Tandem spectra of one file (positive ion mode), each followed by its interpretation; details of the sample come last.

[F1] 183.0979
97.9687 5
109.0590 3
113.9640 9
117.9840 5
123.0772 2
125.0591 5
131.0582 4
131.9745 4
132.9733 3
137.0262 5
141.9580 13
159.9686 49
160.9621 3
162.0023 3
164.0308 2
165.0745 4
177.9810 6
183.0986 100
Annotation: Likely inorganic or metal-containing ion. Retention time: 0.8 min.

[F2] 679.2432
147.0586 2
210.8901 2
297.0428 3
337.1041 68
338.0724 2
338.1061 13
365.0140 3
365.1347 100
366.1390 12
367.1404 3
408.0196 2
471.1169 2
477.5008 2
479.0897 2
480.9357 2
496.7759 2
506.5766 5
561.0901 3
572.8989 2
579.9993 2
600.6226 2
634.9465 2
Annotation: C35H35N8O5S+; most likely C35H34N8O5S as [M+H]+. No structure assigned. This scan alone may not settle the call. Retention time: 1.1 min.
Chance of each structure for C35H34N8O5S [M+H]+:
- [C-]#[N+]C(=Cc1cc2c(s1)-c1ccc(N(C)CCOC(=O)NCc3ccc(COc4nc(N)nc5nc[nH]c45)cc3)cc1C2(C)C)C(=O)OC: 19%
- COC(=O)C(C#N)=Cc1cc2c(s1)-c1ccc(N(C)CCOC(=O)NCc3ccc(COc4nc(N)nc5nc[nH]c45)cc3)cc1C2(C)C: 11%
- not listed: 70%

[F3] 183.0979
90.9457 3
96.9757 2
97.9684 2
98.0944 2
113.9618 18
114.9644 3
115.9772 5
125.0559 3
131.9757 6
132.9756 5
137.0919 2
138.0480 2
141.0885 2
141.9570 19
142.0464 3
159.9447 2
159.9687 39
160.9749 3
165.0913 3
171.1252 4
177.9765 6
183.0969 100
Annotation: Likely inorganic or metal-containing ion. Retention time: 0.9 min.

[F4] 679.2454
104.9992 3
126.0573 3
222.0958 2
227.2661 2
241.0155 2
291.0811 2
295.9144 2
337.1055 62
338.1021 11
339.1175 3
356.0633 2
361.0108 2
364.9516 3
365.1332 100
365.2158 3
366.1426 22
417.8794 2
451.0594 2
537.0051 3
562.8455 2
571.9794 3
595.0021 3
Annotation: Tentative composition C35H35N8O5S+. This scan alone may not settle the call. Retention time: 1.2 min.
Chance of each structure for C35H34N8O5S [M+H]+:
- [C-]#[N+]C(=Cc1cc2c(s1)-c1ccc(N(C)CCOC(=O)NCc3ccc(COc4nc(N)nc5nc[nH]c45)cc3)cc1C2(C)C)C(=O)OC: 10%
- COC(=O)C(C#N)=Cc1cc2c(s1)-c1ccc(N(C)CCOC(=O)NCc3ccc(COc4nc(N)nc5nc[nH]c45)cc3)cc1C2(C)C: 4%
- not listed: 86%

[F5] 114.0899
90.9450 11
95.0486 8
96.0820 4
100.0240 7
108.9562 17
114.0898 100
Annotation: Tentative composition C6H12NO+. Retention time: 0.9 min.

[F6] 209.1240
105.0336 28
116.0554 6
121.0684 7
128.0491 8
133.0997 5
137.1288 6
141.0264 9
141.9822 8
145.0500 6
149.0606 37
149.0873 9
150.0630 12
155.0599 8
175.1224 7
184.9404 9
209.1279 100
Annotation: No confident match or formula. Retention time: 0.8 min.

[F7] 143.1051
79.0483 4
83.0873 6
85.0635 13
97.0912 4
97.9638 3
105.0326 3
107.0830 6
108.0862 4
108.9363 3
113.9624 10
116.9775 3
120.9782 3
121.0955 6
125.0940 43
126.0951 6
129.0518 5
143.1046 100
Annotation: Losses from the precursor: H2O to 125.0940, 2 H2O to 107.0830. Retention time: 1.0 min.

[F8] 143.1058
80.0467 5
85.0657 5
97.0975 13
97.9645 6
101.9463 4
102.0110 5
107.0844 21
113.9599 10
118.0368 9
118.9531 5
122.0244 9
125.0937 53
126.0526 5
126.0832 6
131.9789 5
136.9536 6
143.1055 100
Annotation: The ion is C8H15O2+. This scan alone may not settle the call. Retention time: 0.9 min.

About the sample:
Organism: Homo sapiens
Instrument: maXis
Run details: material: feces
Project: Danone fermentation study
